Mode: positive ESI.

Spectrum(Id="F1", PrecMz=424.2544, Ce=27.5, productMz=[67.055,69.071,71.086,81.071,85.066,99.081,111.081,155.143,183.138,201.149], RelativeIntensity=[7,9,10,7,8,10,67,85,100,56], ann=["C5H7+","C5H9+","C5H11+","C6H9+","C5H9O+","C6H11O+","C7H11O+","C10H19O+","C11H19O2+","C11H21O3+"])
Result: C19H38NO9+; most likely C19H34O9 as [M+NH4]+. No structure assigned.

Spectrum(Id="F2", PrecMz=421.3175, Ce=27.5, productMz=[57.071,209.129,275.176,292.202,293.186,302.186,376.260,421.317], RelativeIntensity=[15,6,4,4,5,9,100,6], ann=["C4H9+","C11H17N2O2+","","","C16H25N2O3+","","C21H34N3O3+ (loss of C2H7N)","C23H41N4O3+ (precursor)"])
Result: Tentative composition C23H41N4O3+.

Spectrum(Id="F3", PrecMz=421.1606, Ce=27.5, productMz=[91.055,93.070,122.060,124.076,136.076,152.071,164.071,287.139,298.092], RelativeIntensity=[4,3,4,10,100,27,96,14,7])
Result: Candidate ion formulas, none certain: C20H25N2O8+ (78% of fragment height). The first would be C20H24N2O8 as [M+H]+. If C20H25N2O8+: peaks explained: 298.092 C13H16NO7+, 164.071 C9H10NO2+, 152.071 C8H10NO2+, 136.076 C8H10NO+, 124.076 C7H10NO+, 122.060 C7H8NO+.

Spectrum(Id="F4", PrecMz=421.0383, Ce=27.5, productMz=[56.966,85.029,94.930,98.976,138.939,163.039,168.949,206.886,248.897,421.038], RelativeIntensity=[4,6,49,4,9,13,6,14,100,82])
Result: Likely inorganic or metal-containing ion.

Spectrum(Id="F5", PrecMz=421.0957, Ce=27.5, productMz=[105.070,133.101,137.060,161.060,199.076,203.086,231.081,259.076,291.102,323.128], RelativeIntensity=[28,22,77,72,45,22,39,28,100,45], ann=["C8H9+","C10H13+","C8H9O2+","C10H9O2+","C13H11O2+","C16H11+","C17H11O+","C18H11O2+","C19H15O3+","C20H19O4+ (loss of H2O4S)"])
Result: Tentative composition C20H21O8S+.

Spectrum(Id="F6", PrecMz=419.3525, Ce=27.5, productMz=[81.071,91.055,93.071,95.086,99.081,121.102,161.133,273.222,401.342,419.352], RelativeIntensity=[100,63,32,40,47,33,45,55,94,47], ann=["C6H9+","C7H7+","C7H9+","C7H11+","C6H11O+","C9H13+","C12H17+","C19H29O+","C27H45O2+ (loss of H2O)","C27H47O3+ (precursor)"])
Result: C27H47O3+; most likely C27H46O3 as [M+H]+. No structure assigned. Likely class: Steroids and steroid derivatives.

Spectrum(Id="F7", PrecMz=419.1704, Ce=27.5, productMz=[167.070,191.070,208.052,217.086,249.112,269.080,315.086,330.110,383.149,401.160], RelativeIntensity=[51,17,13,13,17,16,67,100,17,13], ann=["C9H11O3+","C11H11O3+","C14H8O2+•","C13H13O3+","C14H17O4+","","C17H15O6+","C18H18O6+•","","C22H25O7+ (loss of H2O)"])
Result: Likely syringaresinol, COc1cc(C2OCC3C(c4cc(OC)c(O)c(OC)c4)OCC23)cc(OC)c1O or a close isomer (C22H26O8, [M+H]+).
Possible structures for C22H26O8 [M+H]+ (probability): syringaresinol, COc1cc(C2OCC3C(c4cc(OC)c(O)c(OC)c4)OCC23)cc(OC)c1O, p=48% | other, p=52%

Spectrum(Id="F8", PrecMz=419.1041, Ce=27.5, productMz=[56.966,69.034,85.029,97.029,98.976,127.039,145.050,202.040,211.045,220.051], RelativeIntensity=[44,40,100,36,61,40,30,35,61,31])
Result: Fragments with one fitting formula: 127.039 C6H7O3+, 97.029 C5H5O2+, 85.029 C4H5O2+.

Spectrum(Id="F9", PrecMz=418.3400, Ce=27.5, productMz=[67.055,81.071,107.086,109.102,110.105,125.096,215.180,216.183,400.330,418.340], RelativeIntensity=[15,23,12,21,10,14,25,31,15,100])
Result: Precursor loses H2O to 400.330. Fragments with one fitting formula: 125.096 C8H13O+, 109.102 C8H13+, 107.086 C8H11+, 81.071 C6H9+.

Spectrum(Id="F10", PrecMz=416.2129, Ce=27.5, productMz=[61.029,69.034,72.082,85.029,86.097,97.029,109.029,127.039,145.050,163.060], RelativeIntensity=[8,15,7,100,13,21,7,25,59,28], ann=["C2H5O2+","C4H5O+","","C4H5O2+","","C5H5O2+","C6H5O2+","C6H7O3+","C6H9O4+","C6H11O5+"])
Result: [M+NH4]+ of C16H30O11; a weak lead is CCCCOC1OC(CO)C(OC2OC(CO)C(O)C(O)C2O)C(O)C1O or something close to it.
Possible structures for C16H30O11 [M+NH4]+ (probability): CCCCOC1OC(CO)C(OC2OC(CO)C(O)C(O)C2O)C(O)C1O, p=34% | other, p=66%

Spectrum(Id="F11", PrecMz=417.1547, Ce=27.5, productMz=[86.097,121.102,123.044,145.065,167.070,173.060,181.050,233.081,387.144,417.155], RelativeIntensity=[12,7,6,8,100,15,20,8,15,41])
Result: Precursor loses CH2O to 387.144. Fragments with one fitting formula: 123.044 C7H7O2+, 121.102 C9H13+, 86.097 C5H12N+.

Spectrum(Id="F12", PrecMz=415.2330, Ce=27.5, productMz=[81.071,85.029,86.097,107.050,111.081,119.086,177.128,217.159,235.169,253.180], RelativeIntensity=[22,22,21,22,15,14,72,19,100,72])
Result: Precursor loses C6H10O5 to 253.180, C6H12O6 to 235.169. Fragments with one fitting formula: 119.086 C9H11+, 111.081 C7H11O+, 107.050 C7H7O+, 86.097 C5H12N+, 85.029 C4H5O2+, 81.071 C6H9+.

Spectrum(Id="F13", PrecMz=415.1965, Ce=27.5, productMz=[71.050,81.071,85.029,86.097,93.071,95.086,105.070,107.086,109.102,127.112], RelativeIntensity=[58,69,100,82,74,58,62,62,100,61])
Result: Fragments with one fitting formula: 127.112 C8H15O+, 109.102 C8H13+, 107.086 C8H11+, 105.070 C8H9+, 95.086 C7H11+, 93.071 C7H9+, 86.097 C5H12N+, 85.029 C4H5O2+, 81.071 C6H9+.

Spectrum(Id="F14", PrecMz=414.2851, Ce=27.5, productMz=[86.061,95.086,98.097,116.107,119.086,137.096,214.180,316.212,396.274,414.285], RelativeIntensity=[22,12,10,57,11,9,52,100,12,22], ann=["C4H8NO+","C7H11+","C6H12N+","C6H14NO+","C9H11+","C9H13O+","C12H24NO2+","","C22H38NO5+ (loss of H2O)","C22H40NO6+ (precursor)"])
Result: Tentative composition C22H40NO6+.

Spectrum(Id="F15", PrecMz=413.3267, Ce=27.5, productMz=[55.055,67.055,79.055,81.071,83.086,93.070,95.086,107.086,121.101,277.216], RelativeIntensity=[100,37,29,53,82,39,42,28,36,49], ann=["C4H7+","C5H7+","C6H7+","C6H9+","C6H11+","C7H9+","C7H11+","C8H11+","C9H13+",""])
Result: C24H45O5+; most likely C24H44O5 as [M+H]+. No structure assigned.

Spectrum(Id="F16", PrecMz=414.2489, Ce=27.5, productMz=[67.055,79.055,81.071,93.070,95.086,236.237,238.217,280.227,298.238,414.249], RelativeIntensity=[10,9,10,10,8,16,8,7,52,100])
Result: Precursor loses C6H8O6 to 238.217. Candidate ion formulas, none certain: C21H36NO7+ (78% of fragment height). If C21H36NO7+: fragment formulas: 298.238 C17H32NO3+, 280.227 C17H30NO2+, 238.217 C15H28NO+, 236.237 C16H30N+, 95.086 C7H11+, 93.070 C7H9+, 81.071 C6H9+, 79.055 C6H7+, 67.055 C5H7+.

Spectrum(Id="F17", PrecMz=413.2103, Ce=27.5, productMz=[81.071,93.070,105.070,116.017,119.086,121.102,217.159,292.173,395.200,413.211], RelativeIntensity=[31,27,17,19,16,22,24,25,100,61], ann=["C6H9+","C7H9+","C8H9+","C4H6NOS+","C9H11+","C9H13+","C15H21O+","","C20H31N2O4S+ (loss of H2O)","C20H33N2O5S+ (precursor)"])
Result: Likely latrunculin B, CC1=CC(=O)OC2CC(CCC(C)C=CCC1)OC(O)(C1CSC(=O)N1)C2 or a close isomer (C20H29NO5S, [M+NH4]+).
Possible structures for C20H29NO5S [M+NH4]+ (probability): latrunculin B, CC1=CC(=O)OC2CC(CCC(C)C=CCC1)OC(O)(C1CSC(=O)N1)C2, p=43% | CC1(C)C=CCCC=CC(=O)OC2CC(CC1)OC(O)(C1CSC(=O)N1)C2, p=9% | COC1(C2CSC(=O)N2)CC2CC(CCCC=CCCC(C)=CC(=O)O2)O1, p=8% | CC1=CC(=O)OC2(C3CSC(=O)N3)CC(O)OC(CCC(C)C=CCC1)C2, p=4% | other, p=36%

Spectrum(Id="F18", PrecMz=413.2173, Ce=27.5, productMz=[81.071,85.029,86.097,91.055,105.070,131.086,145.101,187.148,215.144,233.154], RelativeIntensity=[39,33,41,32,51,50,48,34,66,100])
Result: Precursor loses C6H12O6 to 233.154. Fragments with one fitting formula: 145.101 C11H13+, 131.086 C10H11+, 105.070 C8H9+, 91.055 C7H7+, 86.097 C5H12N+, 85.029 C4H5O2+, 81.071 C6H9+.

Spectrum(Id="F19", PrecMz=412.2157, Ce=27.5, productMz=[79.055,81.071,93.071,95.086,121.101,153.091,208.133,212.165,244.155,273.185], RelativeIntensity=[14,100,32,40,29,17,18,57,75,13], ann=["C6H7+","C6H9+","C7H9+","C7H11+","C9H13+","C9H13O2+","C12H18NO2+","C12H22NO2+","C12H22NO4+","C18H25O2+"])
Result: C21H34NO5S+; most likely C21H33NO5S as [M+H]+. No structure assigned.

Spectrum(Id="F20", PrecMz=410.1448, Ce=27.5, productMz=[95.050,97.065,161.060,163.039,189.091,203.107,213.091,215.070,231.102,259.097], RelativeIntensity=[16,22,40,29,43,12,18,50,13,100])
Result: Candidate ion formulas, none certain: C19H24NO9+ (93% of fragment height). The first would be C19H20O9 as [M+NH4]+. If C19H24NO9+: assigned ions: 259.097 C15H15O4+, 231.102 C14H15O3+, 215.070 C13H11O3+, 213.091 C14H13O2+, 203.107 C13H15O2+, 189.091 C12H13O2+, 163.039 C9H7O3+, 161.060 C10H9O2+, 97.065 C6H9O+, 95.050 C6H7O+.

Spectrum(Id="F21", PrecMz=409.2563, Ce=27.5, productMz=[67.055,79.055,81.070,93.070,95.086,105.070,107.086,109.102,275.201,409.257], RelativeIntensity=[2,2,3,2,2,1,1,2,2,100], ann=["C5H7+","C6H7+","C6H9+","C7H9+","C7H11+","C8H9+","C8H11+","C8H13+","C18H27O2+","C21H38NaO6+ (precursor)"])
Result: Tentative composition C21H38NaO6+.

Spectrum(Id="F22", PrecMz=408.2130, Ce=27.5, productMz=[70.066,84.081,130.086,265.155,311.160,363.191,408.213], RelativeIntensity=[100,12,5,6,6,7,60], ann=["C4H8N+","C5H10N+","C6H12NO2+","C14H21N2O3+","C15H23N2O5+ (loss of C5H7NO)","C19H27N2O5+ (loss of CH3NO)","C20H30N3O6+ (precursor)"])
Result: Tentative composition C20H30N3O6+.

Spectrum(Id="F23", PrecMz=407.3522, Ce=27.5, productMz=[57.071,67.055,71.086,95.050,99.045,123.044,125.060,141.055,389.342,407.352], RelativeIntensity=[8,27,9,11,8,15,8,100,10,64], ann=["C4H9+","C5H7+","C5H11+","C6H7O+","C5H7O2+","C7H7O2+","C7H9O2+","C7H9O3+","C26H45O2+ (loss of H2O)","C26H47O3+ (precursor)"])
Result: C26H47O3+; most likely C26H46O3 as [M+H]+. No structure assigned.
Possible structures for C26H46O3 [M+H]+ (probability): 2-heptadecyl-4-hydroxy-2,3,4,6,7,8-hexahydrochromen-5-one, CCCCCCCCCCCCCCCCCC1CC(O)C2=C(CCCC2=O)O1, p=11% | CC(C)CCCC(C)CCCC(C)CCCC1(C)CCC2=C(CCC(O)C2=O)O1 (in silico), p=7% | 3-henicos-1-enyloxane-2,6-dione, CCCCCCCCCCCCCCCCCCCC=CC1CCC(=O)OC1=O, p=3% | other, p=79%

Spectrum(Id="F24", PrecMz=407.2559, Ce=27.5, productMz=[57.034,57.071,71.086,81.071,95.086,113.000,169.026], RelativeIntensity=[4,6,5,4,4,89,100], ann=["C3H5O+","C4H9+","C5H11+","","C7H11+","CH6O4P+","C4H10O5P+"])
Result: C20H40O6P+; most likely C20H39O6P as [M+H]+. No structure assigned. Likely class: Glycerophospholipids.
Possible structures (probability): CCCCCCCCCCCCCCCC(=O)OCC1COP(=O)(OC)O1 as [M+H]+ (in silico), p=16% | CCCCCCCCCCCCCCCC(=O)OCC(O)COP(=O)(O)OC as [M+H-H2O]+, p=9% | other, p=75%

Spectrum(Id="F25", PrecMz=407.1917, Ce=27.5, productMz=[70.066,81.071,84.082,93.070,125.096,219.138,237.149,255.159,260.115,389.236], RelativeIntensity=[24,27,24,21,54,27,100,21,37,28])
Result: Fragments with one fitting formula: 125.096 C8H13O+, 93.070 C7H9+, 84.082 C5H10N+, 81.071 C6H9+.

Spectrum(Id="F26", PrecMz=406.3528, Ce=27.5, productMz=[67.055,69.071,81.071,85.066,95.086,109.102,123.117,289.253,295.263,307.263], RelativeIntensity=[22,19,74,15,32,62,91,28,30,100], ann=["C5H7+","C5H9+","C6H9+","C5H9O+","C7H11+","C8H13+","C9H15+","C20H33O+","C19H35O2+","C20H35O2+ (loss of C2H13NO3)"])
Result: C22H48NO5+; most likely C22H44O5 as [M+NH4]+. No structure assigned.

Spectrum(Id="F27", PrecMz=406.9181, Ce=27.5, productMz=[94.930,222.941,260.897], RelativeIntensity=[21,17,100], ann=["","","C4NaO8P2+"])
Result: Tentative composition C9H6NaO13P2+.

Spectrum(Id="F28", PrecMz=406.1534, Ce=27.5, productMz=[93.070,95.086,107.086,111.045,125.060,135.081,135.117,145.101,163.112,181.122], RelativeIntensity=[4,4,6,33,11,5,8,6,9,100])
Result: Fragments with one fitting formula: 163.112 C11H15O+, 145.101 C11H13+, 135.117 C10H15+, 125.060 C7H9O2+, 111.045 C6H7O2+, 107.086 C8H11+. Candidate ion formulas, none certain: C17H28NO8S+ (85% of fragment height).

Spectrum(Id="F29", PrecMz=405.2489, Ce=27.5, productMz=[55.055,67.055,69.071,79.055,81.071,83.086,93.071,95.086,217.196,235.205], RelativeIntensity=[45,46,100,41,62,42,41,64,43,41], ann=["C4H7+","C5H7+","C5H9+","C6H7+","C6H9+","C6H11+","C7H9+","C7H11+","C16H25+",""])
Result: Tentative composition C20H37O8+.

Spectrum(Id="F30", PrecMz=405.2121, Ce=27.5, productMz=[91.055,93.070,95.086,105.070,107.086,123.081,147.117,207.138,345.108,373.103], RelativeIntensity=[75,82,98,95,92,83,87,100,77,90], ann=["C7H7+","C7H9+","C7H11+","C8H9+","C8H11+","C8H11O+","C11H15+","C13H19O2+","",""])
Result: Tentative composition C19H33O9+.

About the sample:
Species named by the depositors: Solanum nigrum
Acquired on: Q Exactive
Project: Reference metabolome of Solanum nigrum, several tissues, redundant spectra removed
